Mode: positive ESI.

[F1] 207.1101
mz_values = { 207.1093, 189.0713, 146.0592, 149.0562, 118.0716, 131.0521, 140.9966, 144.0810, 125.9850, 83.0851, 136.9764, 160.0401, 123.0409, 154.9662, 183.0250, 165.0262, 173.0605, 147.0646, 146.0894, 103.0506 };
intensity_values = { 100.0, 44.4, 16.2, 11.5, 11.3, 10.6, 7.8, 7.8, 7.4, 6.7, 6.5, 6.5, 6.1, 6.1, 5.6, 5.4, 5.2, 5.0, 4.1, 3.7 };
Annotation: The ion is C9H16N2NaO2+. This ion alone may not settle the call. Retention time: 1.5 min.

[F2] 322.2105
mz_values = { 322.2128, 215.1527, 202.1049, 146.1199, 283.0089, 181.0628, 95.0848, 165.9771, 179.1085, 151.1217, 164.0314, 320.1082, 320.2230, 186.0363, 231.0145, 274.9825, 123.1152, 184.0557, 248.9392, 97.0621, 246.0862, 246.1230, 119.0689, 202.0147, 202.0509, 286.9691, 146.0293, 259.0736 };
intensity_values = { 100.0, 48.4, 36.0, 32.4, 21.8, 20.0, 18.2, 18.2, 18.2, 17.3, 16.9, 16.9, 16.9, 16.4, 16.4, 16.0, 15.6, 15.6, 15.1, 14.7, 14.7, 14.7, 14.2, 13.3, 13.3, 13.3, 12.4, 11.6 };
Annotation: Small ions: 151.1217 C9H15N2+, 95.0848 C7H11+. Formula: undetermined. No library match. Retention time: 2.4 min.

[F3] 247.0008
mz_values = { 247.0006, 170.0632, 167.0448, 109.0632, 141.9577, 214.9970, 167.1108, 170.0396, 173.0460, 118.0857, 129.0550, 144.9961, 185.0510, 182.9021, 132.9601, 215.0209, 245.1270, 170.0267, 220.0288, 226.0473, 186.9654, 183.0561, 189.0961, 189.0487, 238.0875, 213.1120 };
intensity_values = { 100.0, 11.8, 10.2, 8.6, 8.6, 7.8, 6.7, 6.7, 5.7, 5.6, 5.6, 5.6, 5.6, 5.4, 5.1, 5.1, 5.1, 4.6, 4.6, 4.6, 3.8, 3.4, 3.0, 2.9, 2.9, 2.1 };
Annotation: Mass differences fit SO3 to 167.0448. Formula: undetermined. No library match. Retention time: 2.8 min.

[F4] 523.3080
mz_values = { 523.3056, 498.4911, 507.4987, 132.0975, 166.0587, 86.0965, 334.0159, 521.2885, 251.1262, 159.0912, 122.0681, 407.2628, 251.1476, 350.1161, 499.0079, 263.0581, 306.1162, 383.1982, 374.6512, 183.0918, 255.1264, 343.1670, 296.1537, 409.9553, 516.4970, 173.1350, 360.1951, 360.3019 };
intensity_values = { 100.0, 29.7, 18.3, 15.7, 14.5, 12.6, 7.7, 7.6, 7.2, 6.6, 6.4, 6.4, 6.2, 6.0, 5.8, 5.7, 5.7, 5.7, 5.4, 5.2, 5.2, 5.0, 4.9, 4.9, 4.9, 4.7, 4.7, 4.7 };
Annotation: Small ions: 159.0912 C10H11N2+, 86.0965 C5H12N+. Often a marker: 159.0912 (tryptophan immonium), 86.0965 (leucine or isoleucine immonium); isomers are possible. Formula: undetermined. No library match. Retention time: 3.2 min.

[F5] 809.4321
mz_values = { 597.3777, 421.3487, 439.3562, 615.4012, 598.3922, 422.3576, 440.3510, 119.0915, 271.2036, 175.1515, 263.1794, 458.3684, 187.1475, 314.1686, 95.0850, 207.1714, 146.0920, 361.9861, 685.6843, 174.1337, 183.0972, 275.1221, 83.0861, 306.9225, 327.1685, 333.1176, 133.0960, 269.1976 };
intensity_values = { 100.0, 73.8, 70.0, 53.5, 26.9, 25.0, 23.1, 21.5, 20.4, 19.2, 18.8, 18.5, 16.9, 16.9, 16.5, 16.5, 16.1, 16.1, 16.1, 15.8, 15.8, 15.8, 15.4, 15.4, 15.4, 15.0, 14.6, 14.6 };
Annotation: Small ions: 174.1337 C6H16N5O+, 133.0960 C5H13N2O2+, 95.0850 C7H11+. Formula: undetermined. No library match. Retention time: 4.5 min.

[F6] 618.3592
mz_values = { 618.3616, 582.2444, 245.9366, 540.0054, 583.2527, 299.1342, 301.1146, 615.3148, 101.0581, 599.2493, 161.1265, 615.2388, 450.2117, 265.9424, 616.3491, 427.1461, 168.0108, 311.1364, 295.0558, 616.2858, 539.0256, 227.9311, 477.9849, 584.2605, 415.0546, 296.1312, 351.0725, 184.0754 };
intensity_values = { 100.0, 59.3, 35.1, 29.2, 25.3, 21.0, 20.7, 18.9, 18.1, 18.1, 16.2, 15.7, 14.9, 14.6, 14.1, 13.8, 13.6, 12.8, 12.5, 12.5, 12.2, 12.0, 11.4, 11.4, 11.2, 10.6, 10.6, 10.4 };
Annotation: The ion is C32H53NNaO9+. This ion alone may not settle the call. Some main peaks are unassigned, so the spectrum may be mixed. Retention time: 4.6 min.

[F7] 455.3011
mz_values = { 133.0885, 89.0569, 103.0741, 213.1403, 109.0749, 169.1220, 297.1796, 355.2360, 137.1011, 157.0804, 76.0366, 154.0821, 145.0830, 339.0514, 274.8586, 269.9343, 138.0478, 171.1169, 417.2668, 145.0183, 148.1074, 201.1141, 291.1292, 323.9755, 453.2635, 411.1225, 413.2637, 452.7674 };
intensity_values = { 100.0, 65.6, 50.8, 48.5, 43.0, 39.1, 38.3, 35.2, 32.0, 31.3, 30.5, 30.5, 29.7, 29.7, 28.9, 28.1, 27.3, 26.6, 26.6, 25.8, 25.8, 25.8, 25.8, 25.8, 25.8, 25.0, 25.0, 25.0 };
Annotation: Small ions: 171.1169 C13H15+, 169.1220 C10H17O2+, 148.1074 C5H14N3O2+, 109.0749 C6H9N2+. Formula: undetermined. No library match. Retention time: 5.0 min.

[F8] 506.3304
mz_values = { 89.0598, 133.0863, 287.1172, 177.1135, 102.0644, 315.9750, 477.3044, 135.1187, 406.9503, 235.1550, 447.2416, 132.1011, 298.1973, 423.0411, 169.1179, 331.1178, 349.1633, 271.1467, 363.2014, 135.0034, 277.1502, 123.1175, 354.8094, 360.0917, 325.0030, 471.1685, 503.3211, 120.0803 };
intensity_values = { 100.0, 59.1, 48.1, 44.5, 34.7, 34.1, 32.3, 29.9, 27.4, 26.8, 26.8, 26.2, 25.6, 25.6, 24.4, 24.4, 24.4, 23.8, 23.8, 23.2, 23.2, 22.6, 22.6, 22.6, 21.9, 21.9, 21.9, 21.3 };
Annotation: Small ions: 120.0803 C8H10N+, 89.0598 C4H9O2+. Often a marker: 120.0803 (phenylalanine immonium), 89.0598 (polyethylene glycol unit); isomers are possible. Formula: undetermined. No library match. Retention time: 5.3 min.

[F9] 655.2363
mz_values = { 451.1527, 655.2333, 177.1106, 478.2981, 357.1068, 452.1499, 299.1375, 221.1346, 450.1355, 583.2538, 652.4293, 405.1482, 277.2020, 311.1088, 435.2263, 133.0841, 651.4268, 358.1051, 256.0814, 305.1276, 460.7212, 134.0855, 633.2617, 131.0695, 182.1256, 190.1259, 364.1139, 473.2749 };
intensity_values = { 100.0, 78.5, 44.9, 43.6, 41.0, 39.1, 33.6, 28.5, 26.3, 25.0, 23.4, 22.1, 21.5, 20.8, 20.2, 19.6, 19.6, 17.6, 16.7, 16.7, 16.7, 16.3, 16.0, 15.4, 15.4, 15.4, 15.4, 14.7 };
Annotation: Formula: undetermined. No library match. Retention time: 5.5 min.

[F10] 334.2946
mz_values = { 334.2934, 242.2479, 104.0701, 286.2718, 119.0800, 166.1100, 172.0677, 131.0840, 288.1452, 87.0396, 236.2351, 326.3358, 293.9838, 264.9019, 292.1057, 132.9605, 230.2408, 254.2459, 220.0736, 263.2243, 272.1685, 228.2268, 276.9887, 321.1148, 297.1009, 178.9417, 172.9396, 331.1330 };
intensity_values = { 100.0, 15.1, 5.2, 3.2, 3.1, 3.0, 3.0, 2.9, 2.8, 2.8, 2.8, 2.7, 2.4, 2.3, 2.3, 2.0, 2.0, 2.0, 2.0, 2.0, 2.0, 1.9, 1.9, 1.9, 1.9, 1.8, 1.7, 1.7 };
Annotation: Ion formula probably C18H40NO4+. Retention time: 5.5 min.

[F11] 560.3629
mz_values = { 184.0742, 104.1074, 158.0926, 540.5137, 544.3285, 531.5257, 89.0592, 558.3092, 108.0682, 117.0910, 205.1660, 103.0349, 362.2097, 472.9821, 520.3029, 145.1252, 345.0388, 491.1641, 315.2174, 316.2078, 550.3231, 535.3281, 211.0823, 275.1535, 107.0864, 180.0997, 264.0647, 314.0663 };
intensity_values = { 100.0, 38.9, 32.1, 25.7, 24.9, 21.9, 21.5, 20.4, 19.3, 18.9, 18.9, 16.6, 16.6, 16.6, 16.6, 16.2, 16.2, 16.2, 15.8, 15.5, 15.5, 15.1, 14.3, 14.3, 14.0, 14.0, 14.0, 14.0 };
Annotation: Small ions: 117.0910 C6H13O2+, 89.0592 C4H9O2+. Often a marker: 89.0592 (polyethylene glycol unit); isomers are possible. Formula: undetermined. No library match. Retention time: 6.3 min.

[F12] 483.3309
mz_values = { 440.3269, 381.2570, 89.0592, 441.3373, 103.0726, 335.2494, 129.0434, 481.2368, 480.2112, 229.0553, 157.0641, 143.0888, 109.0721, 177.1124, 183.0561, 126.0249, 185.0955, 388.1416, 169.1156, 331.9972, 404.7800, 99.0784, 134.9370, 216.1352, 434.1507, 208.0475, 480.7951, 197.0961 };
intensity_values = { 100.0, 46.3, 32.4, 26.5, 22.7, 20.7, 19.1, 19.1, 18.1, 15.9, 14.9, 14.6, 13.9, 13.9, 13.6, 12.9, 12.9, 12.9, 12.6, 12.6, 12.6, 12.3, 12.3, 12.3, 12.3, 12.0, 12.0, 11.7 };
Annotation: Small ions: 129.0434 C8H5N2+, 89.0592 C4H9O2+. Often a marker: 89.0592 (polyethylene glycol unit); isomers are possible. Formula: undetermined. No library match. Retention time: 6.3 min.

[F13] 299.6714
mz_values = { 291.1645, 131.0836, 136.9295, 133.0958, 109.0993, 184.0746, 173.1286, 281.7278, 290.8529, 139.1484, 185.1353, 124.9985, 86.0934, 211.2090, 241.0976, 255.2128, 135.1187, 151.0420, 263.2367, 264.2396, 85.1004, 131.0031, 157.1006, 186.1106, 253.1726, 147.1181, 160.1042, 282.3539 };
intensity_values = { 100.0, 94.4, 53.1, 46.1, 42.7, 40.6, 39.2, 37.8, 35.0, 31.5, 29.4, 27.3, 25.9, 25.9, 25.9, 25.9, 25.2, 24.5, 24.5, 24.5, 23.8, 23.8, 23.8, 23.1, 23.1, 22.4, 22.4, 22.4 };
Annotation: Small ions: 85.1004 C6H13+. Formula: undetermined. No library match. Retention time: 8.2 min.

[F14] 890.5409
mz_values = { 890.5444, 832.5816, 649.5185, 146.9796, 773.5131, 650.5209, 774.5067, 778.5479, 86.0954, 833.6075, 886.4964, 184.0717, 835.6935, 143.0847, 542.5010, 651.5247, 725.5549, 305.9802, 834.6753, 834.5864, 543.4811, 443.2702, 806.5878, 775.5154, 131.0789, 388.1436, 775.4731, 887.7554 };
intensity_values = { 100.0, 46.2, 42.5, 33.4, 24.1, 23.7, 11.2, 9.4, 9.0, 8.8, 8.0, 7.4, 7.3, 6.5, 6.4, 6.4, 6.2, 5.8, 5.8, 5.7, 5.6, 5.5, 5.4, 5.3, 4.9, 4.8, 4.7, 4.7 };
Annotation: Small ions: 143.0847 C11H11+, 86.0954 C5H12N+. Formula: undetermined. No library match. Retention time: 14.1 min.

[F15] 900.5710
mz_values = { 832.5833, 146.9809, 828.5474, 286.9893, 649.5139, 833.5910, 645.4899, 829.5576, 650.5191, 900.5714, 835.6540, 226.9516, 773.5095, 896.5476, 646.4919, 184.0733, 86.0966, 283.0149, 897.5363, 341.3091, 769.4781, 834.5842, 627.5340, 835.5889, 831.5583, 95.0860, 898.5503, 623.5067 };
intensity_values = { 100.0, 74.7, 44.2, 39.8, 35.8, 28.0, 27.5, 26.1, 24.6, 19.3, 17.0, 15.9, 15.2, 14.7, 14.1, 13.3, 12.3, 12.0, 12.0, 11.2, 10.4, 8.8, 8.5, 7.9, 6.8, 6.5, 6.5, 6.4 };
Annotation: Ion formula probably C49H84NNaO10P+. This ion alone may not settle the call. Retention time: 14.6 min.
Peaks:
86.0966 C5H12N+
95.0860 C7H11+
146.9809 C2H5NaO4P+
627.5340 C41H71O4+
900.5714 C49H84NNaO10P+ precursor

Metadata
Species: Homo sapiens
Instrument: maXis 4G
Preparation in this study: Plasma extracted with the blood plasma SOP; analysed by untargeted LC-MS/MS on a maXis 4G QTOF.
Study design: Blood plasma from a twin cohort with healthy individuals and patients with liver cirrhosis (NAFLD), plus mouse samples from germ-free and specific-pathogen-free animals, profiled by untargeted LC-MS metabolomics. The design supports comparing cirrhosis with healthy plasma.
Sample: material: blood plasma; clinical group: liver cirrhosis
Dataset: Nobel twin study blood plasma
